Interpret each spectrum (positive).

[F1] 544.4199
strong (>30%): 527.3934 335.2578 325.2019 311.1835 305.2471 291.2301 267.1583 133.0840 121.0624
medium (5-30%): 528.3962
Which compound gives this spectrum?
Likely formula C30H54O7 ([M+NH4]+, ion C30H58NO7+). Some main peaks are unassigned, so the spectrum may be mixed. Retention time: 29.3 min.

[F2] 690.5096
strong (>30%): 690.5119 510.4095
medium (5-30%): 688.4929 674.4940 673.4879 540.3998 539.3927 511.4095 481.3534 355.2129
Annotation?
Candidate ion formulas, none certain: C37H73NO8P+, score 0.40. Retention time: 29.3 min.

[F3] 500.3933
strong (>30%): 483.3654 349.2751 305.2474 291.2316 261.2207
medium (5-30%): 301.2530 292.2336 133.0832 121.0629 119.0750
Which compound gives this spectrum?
Best ion formula, uncertain: C28H54NO6+. Some main peaks are unassigned, so the spectrum may be mixed. Retention time: 29.4 min.

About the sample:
The study covers: Salinispora, Pseudomonas stutzeri, Pseudomonas plecoglossicida, Bacillus velezensis
Mass spectrometer: micrOTOF-Q II
Preparation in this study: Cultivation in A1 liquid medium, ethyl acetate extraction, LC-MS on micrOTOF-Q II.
Study design: Marine bacterial isolates were grown in A1 liquid medium and extracted with ethyl acetate for molecular networking. The runs cover different isolates plus a medium control.
This injection: material: culture extract; extract: ethyl acetate; medium: A1 liquid medium
Dataset: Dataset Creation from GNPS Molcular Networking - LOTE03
